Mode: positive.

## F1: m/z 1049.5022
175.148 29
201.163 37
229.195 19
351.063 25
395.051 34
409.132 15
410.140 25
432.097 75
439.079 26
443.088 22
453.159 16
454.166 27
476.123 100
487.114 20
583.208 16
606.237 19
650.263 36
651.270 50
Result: No formula scored well. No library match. It comes off at 9.1 min.

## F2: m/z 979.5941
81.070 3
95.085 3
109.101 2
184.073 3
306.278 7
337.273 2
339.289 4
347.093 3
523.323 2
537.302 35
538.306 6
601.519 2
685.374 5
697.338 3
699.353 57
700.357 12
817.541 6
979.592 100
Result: Precursor loses C6H10O5 to 817.541. Low-mass fragments fit 95.085 C7H11+. No formula scored well. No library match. It comes off at 9.2 min.

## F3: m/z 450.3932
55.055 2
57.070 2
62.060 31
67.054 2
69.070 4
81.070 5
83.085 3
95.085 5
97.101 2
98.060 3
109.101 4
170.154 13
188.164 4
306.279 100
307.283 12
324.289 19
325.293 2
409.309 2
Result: Ion C28H52NO3+, likely [M+H]+ of C28H51NO3; structure open. (p = 0.80). It comes off at 9.3 min.
Candidates for C28H51NO3 [M+H]+, with the chance of each: CCCCCC=CCC=CCCCCCCCC(=O)NCCOC(=O)CCCCCCC (in silico): 0.15; something else: 0.85
Assigned peaks: 62.060: C2H8NO+; 69.070: C5H9+; 81.070: C6H9+; 95.085: C7H11+; 170.154: C10H20NO+; 306.279: C20H36NO+; 324.289: C20H38NO2+

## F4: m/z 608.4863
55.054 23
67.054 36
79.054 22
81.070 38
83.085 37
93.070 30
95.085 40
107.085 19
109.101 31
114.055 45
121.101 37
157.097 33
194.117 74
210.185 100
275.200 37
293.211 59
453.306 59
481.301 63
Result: Best ion formula, uncertain: C36H66NO6+. A better scan would help confirm this. (p = 0.62). It comes off at 9.2 min.
Assigned peaks: 55.054: C4H7+; 67.054: C5H7+; 79.054: C6H7+; 81.070: C6H9+; 83.085: C6H11+; 93.070: C7H9+; 95.085: C7H11+; 107.085: C8H11+; 109.101: C8H13+; 114.055: C5H8NO2+; 194.117: C11H16NO2+; 210.185: C13H24NO+; 275.200: C18H27O2+; 293.211: C18H29O3+

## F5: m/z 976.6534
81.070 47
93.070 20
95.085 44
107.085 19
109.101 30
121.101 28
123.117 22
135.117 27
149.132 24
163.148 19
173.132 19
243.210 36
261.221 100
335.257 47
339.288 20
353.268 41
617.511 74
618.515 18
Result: Low-mass fragments fit 173.132 C13H17+, 163.148 C12H19+, 149.132 C11H17+, 135.117 C10H15+, 123.117 C9H15+, 109.101 C8H13+, 107.085 C8H11+, 95.085 C7H11+, 93.070 C7H9+, 81.070 C6H9+. No formula scored well. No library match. It comes off at 9.4 min.

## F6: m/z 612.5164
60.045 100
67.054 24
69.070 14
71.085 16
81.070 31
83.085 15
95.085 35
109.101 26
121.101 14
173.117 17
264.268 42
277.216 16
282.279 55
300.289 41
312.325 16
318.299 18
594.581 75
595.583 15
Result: Best ion formula, uncertain: C36H70NO6+. A better scan would help confirm this. (p = 0.78). It comes off at 9.3 min.
Assigned peaks: 67.054: C5H7+; 69.070: C5H9+; 71.085: C5H11+; 81.070: C6H9+; 83.085: C6H11+; 95.085: C7H11+; 109.101: C8H13+; 173.117: C9H17O3+; 264.268: C18H34N+; 277.216: C18H29O2+; 282.279: C18H36NO+; 300.289: C18H38NO2+; 312.325: C20H42NO+; 318.299: C18H40NO3+

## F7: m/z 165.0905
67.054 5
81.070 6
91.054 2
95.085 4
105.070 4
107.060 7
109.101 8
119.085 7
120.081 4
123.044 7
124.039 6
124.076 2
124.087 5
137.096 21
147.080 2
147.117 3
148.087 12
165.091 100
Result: Precursor loses CO to 137.096, C3H6 to 123.044, CH2O2 to 119.085, C2H4O2 to 105.070. Low-mass fragments fit 148.087 C8H10N3+, 137.096 C9H13O+, 124.087 C6H10N3+, 124.076 C7H10NO+, 123.044 C7H7O2+, 120.081 C8H10N+, 119.085 C9H11+, 109.101 C8H13+, 107.060 C6H7N2+, 105.070 C8H9+, 95.085 C7H11+, 91.054 C7H7+, 81.070 C6H9+, 67.054 C5H7+. No formula scored well. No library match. It comes off at 9.2 min.

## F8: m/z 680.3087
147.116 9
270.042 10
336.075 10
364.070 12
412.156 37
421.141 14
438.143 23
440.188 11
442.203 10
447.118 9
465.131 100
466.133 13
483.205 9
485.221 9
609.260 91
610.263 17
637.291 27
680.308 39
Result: Low-mass fragments fit 147.116 C11H15+. No formula scored well. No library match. It comes off at 9.2 min.

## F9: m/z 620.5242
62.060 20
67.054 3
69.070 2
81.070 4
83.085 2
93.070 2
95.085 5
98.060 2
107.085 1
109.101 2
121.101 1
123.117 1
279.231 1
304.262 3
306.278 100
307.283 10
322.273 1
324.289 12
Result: Best ion formula, uncertain: C38H70NO5+. (p = 0.87). It comes off at 9.2 min.
Assigned peaks: 62.060: C2H8NO+; 81.070: C6H9+; 95.085: C7H11+; 306.278: C20H36NO+; 324.289: C20H38NO2+

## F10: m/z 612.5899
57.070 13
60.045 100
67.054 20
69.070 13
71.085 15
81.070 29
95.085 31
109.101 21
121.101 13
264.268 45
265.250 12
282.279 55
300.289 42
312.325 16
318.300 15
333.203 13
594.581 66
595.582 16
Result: Tentatively the lipid Cer 38:0;O3 (C38H77NO4, [M+H]+). (p = 0.67). It comes off at 9.3 min.
Assigned peaks: 57.070: C4H9+; 60.045: C2H6NO+; 67.054: C5H7+; 69.070: C5H9+; 71.085: C5H11+; 81.070: C6H9+; 95.085: C7H11+; 109.101: C8H13+; 264.268: C18H34N+; 282.279: C18H36NO+; 300.289: C18H38NO2+; 312.325: C20H42NO+; 318.300: C18H40NO3+; 594.581: C38H76NO3+ (H2O lost)

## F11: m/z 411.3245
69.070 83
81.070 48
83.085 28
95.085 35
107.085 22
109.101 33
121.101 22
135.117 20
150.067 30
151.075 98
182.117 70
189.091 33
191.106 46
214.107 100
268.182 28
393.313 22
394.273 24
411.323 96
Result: The ion is C28H43O2+. A better scan would help confirm this. (p = 0.94). It comes off at 9.4 min.
Candidates for C28H44O3 [M+H-H2O]+, with the chance of each: Ergosterol peroxide, CC(C)C(C)C=CC(C)C1CCC2C1(C)CCC1C23C=CC2(CC(O)CCC12C)OO3: 0.07; CC(C)C(C)C=CC(C)C1CCC2C(=CC3OOCC4=C3CC(O)CC4)CCCC21C: 0.04; something else: 0.89
Assigned peaks: 69.070: C5H9+; 81.070: C6H9+; 83.085: C6H11+; 95.085: C7H11+; 107.085: C8H11+; 109.101: C8H13+; 135.117: C10H15+; 150.067: C9H10O2+•; 151.075: C9H11O2+; 189.091: C12H13O2+; 191.106: C12H15O2+; 268.182: C19H24O+•; 393.313: C28H41O+ (H2O lost); 411.323: C28H43O2+ (precursor)

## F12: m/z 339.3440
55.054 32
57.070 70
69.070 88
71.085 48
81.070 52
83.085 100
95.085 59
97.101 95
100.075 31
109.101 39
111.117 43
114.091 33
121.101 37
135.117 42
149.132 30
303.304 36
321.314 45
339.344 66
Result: Ion C22H44NO+, likely [M+H]+ of C22H43NO; structure open. The selected precursor is its M+1 isotope peak. (p = 0.88). It comes off at 9.3 min.

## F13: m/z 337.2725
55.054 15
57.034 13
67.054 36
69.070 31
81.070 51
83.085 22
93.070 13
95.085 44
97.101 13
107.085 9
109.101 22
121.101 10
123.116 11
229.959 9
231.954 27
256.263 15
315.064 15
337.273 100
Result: Tentatively the lipid MG 18:2 (C21H38O4, [M+H-H2O]+). (p = 0.68). It comes off at 9.1 min.
Assigned peaks: 55.054: C4H7+; 57.034: C3H5O+; 67.054: C5H7+; 69.070: C5H9+; 81.070: C6H9+; 83.085: C6H11+; 93.070: C7H9+; 95.085: C7H11+; 97.101: C7H13+; 107.085: C8H11+; 109.101: C8H13+; 123.116: C9H15+; 337.273: C21H37O3+ (precursor)

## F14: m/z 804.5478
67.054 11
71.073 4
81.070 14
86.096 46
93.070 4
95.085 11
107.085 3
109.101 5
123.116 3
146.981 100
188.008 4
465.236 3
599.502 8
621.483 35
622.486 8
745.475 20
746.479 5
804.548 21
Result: Tentatively the lipid PC 36:4 (C44H80NO8P, [M+Na]+). (p = 0.60). It comes off at 9.1 min.
Assigned peaks: 67.054: C5H7+; 81.070: C6H9+; 86.096: C5H12N+; 93.070: C7H9+; 95.085: C7H11+; 109.101: C8H13+; 146.981: C2H5NaO4P+; 745.475: C41H71NaO8P+ (C3H9N lost); 804.548: C44H80NNaO8P+ (precursor)

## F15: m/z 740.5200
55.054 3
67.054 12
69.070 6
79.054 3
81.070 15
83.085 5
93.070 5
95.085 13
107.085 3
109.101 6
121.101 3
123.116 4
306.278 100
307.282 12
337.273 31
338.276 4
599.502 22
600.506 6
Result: Ion C41H75NO8P+, likely [M+H]+ of C41H74NO8P; structure open. (p = 0.99). It comes off at 9.1 min.
Candidates for C41H74NO8P [M+H]+, with the chance of each: LNAPE 18:2/N-18:2, CCCCCC=CCC=CCCCCCCCC(=O)NCCOP(=O)(O)OCC(O)COC(=O)CCCCCCCC=CCC=CCCCCC: 0.30; something else: 0.70
Assigned peaks: 67.054: C5H7+; 69.070: C5H9+; 81.070: C6H9+; 83.085: C6H11+; 93.070: C7H9+; 95.085: C7H11+; 109.101: C8H13+; 123.116: C9H15+; 306.278: C20H36NO+; 337.273: C21H37O3+; 599.502: C39H67O4+

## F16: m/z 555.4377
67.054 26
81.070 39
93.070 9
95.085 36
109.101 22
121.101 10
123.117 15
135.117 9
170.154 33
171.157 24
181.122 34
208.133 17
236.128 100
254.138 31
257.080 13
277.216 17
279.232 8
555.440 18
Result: Low-mass fragments fit 170.154 C10H20NO+, 135.117 C10H15+, 123.117 C9H15+, 109.101 C8H13+, 95.085 C7H11+, 93.070 C7H9+, 81.070 C6H9+, 67.054 C5H7+. No formula scored well. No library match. It comes off at 9.1 min.

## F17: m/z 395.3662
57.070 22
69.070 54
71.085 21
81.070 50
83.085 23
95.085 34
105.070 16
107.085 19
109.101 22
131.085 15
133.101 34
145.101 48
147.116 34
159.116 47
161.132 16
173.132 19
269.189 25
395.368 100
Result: Ion C29H47+, likely [M+H-2H2O]+ of C29H50O2; structure open. (p = 0.86). It comes off at 9.3 min.
Assigned peaks: 57.070: C4H9+; 69.070: C5H9+; 71.085: C5H11+; 81.070: C6H9+; 83.085: C6H11+; 95.085: C7H11+; 105.070: C8H9+; 107.085: C8H11+; 109.101: C8H13+; 131.085: C10H11+; 133.101: C10H13+; 145.101: C11H13+; 147.116: C11H15+; 159.116: C12H15+; 161.132: C12H17+; 173.132: C13H17+; 395.368: C29H47+ (precursor)

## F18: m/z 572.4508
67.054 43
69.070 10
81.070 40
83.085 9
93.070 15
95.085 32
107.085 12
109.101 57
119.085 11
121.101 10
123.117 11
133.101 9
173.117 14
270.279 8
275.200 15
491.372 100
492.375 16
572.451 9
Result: Best ion formula, uncertain: C32H62NO7+. (p = 0.56). It comes off at 9.2 min.
Assigned peaks: 67.054: C5H7+; 69.070: C5H9+; 81.070: C6H9+; 83.085: C6H11+; 93.070: C7H9+; 95.085: C7H11+; 107.085: C8H11+; 109.101: C8H13+; 119.085: C9H11+; 123.117: C9H15+; 133.101: C10H13+; 173.117: C9H17O3+; 270.279: C17H36NO+; 275.200: C18H27O2+; 491.372: C30H51O5+ (C2H11NO2 lost); 572.451: C32H62NO7+ (precursor)

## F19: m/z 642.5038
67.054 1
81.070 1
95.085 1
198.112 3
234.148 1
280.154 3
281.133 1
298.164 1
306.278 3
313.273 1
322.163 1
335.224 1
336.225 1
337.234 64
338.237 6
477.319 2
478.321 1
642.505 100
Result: Best ion formula, uncertain: C38H69NNaO5+. This ion alone may not settle the call. (p = 0.82). It comes off at 9.3 min.
Assigned peaks: 198.112: C10H16NO3+; 280.154: C15H22NO4+; 306.278: C20H36NO+; 337.234: C18H34NaO4+; 642.505: C38H69NNaO5+ (precursor)

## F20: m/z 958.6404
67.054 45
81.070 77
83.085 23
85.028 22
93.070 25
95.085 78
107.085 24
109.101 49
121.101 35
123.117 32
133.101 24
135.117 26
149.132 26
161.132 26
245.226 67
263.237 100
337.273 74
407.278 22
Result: Low-mass fragments fit 161.132 C12H17+, 149.132 C11H17+, 135.117 C10H15+, 133.101 C10H13+, 123.117 C9H15+, 109.101 C8H13+, 107.085 C8H11+, 95.085 C7H11+, 93.070 C7H9+, 85.028 C4H5O2+, 83.085 C6H11+, 81.070 C6H9+, 67.054 C5H7+. No formula scored well. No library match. It comes off at 9.4 min.

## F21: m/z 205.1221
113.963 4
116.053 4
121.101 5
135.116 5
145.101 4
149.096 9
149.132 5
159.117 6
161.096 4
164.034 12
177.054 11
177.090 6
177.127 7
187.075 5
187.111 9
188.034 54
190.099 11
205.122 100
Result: The ion is C13H17O2+. It comes off at 9.1 min.

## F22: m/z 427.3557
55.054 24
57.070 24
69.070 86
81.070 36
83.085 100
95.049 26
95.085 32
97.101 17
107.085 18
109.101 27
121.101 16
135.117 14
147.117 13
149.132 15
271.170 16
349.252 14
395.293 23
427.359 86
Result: Tentative formulas, best first: C29H47O2+, score 0.67. Under C29H47O2+: peaks explained: 149.132 C11H17+, 147.117 C11H15+, 135.117 C10H15+, 109.101 C8H13+, 107.085 C8H11+, 97.101 C7H13+, 95.085 C7H11+, 95.049 C6H7O+, 83.085 C6H11+, 81.070 C6H9+, 69.070 C5H9+, 57.070 C4H9+, 55.054 C4H7+. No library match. It comes off at 9.3 min.

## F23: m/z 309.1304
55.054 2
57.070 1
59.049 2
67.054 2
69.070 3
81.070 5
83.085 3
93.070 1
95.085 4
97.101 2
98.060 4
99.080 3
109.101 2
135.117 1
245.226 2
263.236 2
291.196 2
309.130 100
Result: Ion C14H22NaO6+, likely [M+Na]+ of C14H22O6; structure open. (p = 0.73). It comes off at 9.4 min.
Assigned peaks: 55.054: C4H7+; 57.070: C4H9+; 59.049: C3H7O+; 67.054: C5H7+; 69.070: C5H9+; 81.070: C6H9+; 83.085: C6H11+; 93.070: C7H9+; 95.085: C7H11+; 97.101: C7H13+; 99.080: C6H11O+; 109.101: C8H13+; 135.117: C10H15+; 309.130: C14H22NaO6+ (precursor)

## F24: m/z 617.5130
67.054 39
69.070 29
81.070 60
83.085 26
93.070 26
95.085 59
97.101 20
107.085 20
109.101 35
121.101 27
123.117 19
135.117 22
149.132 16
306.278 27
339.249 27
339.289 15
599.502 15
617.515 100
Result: Best ion formula, uncertain: C39H69O5+. (p = 0.70). It comes off at 9.4 min.
Assigned peaks: 67.054: C5H7+; 69.070: C5H9+; 81.070: C6H9+; 83.085: C6H11+; 93.070: C7H9+; 95.085: C7H11+; 97.101: C7H13+; 107.085: C8H11+; 109.101: C8H13+; 123.117: C9H15+; 135.117: C10H15+; 149.132: C11H17+; 339.289: C21H39O3+; 599.502: C39H67O4+ (H2O lost); 617.515: C39H69O5+ (precursor)

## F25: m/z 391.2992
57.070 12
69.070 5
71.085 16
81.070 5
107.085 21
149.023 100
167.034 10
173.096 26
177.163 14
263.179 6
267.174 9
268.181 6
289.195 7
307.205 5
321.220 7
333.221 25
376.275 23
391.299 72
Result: Best ion formula, uncertain: C28H39O+. This ion alone may not settle the call. (p = 0.83). It comes off at 9.3 min.
Assigned peaks: 57.070: C4H9+; 69.070: C5H9+; 71.085: C5H11+; 81.070: C6H9+; 107.085: C8H11+; 173.096: C12H13O+; 177.163: C13H21+; 263.179: C20H23+; 267.174: C19H23O+; 289.195: C22H25+; 307.205: C22H27O+ (C6H12 lost); 321.220: C23H29O+ (C5H10 lost); 333.221: C24H29O+ (C4H10 lost); 376.275: C27H36O+•; 391.299: C28H39O+ (precursor)

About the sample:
Sample origin: Alternaria
Mass spectrometer: Q Exactive
Sample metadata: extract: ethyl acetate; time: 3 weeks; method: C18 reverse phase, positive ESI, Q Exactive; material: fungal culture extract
Study: Chemical and Genetic Fungal Diversity
Tags: LCMS, ALTERNARIA
Repository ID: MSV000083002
